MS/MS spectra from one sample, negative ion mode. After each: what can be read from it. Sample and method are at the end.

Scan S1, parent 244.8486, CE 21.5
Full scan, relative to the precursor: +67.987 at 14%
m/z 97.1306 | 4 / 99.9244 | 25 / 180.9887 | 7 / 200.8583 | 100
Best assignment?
Reads as inorganic or metal-containing ion. A better scan would help confirm this. RT = 129 s

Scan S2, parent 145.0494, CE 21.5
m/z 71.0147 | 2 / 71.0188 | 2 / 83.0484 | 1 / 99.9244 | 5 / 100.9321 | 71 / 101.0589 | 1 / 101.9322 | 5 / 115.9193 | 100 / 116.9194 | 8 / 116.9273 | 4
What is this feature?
Reads as inorganic or metal-containing ion. The spectrum may be mixed. RT = 130 s

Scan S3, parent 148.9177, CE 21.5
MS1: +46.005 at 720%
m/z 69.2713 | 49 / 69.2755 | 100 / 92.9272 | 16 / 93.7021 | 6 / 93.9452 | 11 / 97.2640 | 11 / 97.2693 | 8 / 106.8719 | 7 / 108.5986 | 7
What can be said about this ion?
Reads as inorganic or metal-containing ion. A better scan would help confirm this. RT = 128 s

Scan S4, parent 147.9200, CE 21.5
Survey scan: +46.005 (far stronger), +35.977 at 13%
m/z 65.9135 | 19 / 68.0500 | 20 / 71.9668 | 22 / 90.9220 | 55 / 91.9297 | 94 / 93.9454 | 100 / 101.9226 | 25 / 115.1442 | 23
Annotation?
Reads as inorganic or metal-containing ion. RT = 129 s

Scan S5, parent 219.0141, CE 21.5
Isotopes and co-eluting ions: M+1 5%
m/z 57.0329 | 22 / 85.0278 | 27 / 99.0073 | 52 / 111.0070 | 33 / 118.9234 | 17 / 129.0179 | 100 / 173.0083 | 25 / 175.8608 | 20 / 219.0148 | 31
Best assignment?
Best ion formula, uncertain: C7H7O8-. RT = 129 s

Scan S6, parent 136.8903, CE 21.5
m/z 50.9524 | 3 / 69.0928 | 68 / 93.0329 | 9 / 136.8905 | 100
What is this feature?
Reads as inorganic or metal-containing ion. A better scan would help confirm this. RT = 128 s

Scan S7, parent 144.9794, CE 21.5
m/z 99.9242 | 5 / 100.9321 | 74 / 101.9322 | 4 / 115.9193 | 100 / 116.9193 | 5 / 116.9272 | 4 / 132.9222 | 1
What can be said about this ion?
Reads as inorganic or metal-containing ion. The spectrum may be mixed. RT = 130 s

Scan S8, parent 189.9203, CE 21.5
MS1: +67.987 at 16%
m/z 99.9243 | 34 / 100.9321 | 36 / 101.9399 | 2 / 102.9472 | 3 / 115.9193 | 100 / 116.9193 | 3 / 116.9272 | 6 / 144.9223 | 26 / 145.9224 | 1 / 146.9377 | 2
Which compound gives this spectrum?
Reads as inorganic or metal-containing ion. RT = 131 s

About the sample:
Species: Solanum lycopersicum
Instrument: Thermo Q Exactive Plus Orbitrap
Preparation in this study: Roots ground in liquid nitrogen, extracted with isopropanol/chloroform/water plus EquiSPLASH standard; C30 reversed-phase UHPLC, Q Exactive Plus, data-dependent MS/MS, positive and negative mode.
Sample metadata: extract: isopropanol/chloroform/methanol lipid extraction; strain: Moneymaker; material: roots; treatment: hypoxia (48 h waterlogging); method: C30 reversed phase, negative mode
Project: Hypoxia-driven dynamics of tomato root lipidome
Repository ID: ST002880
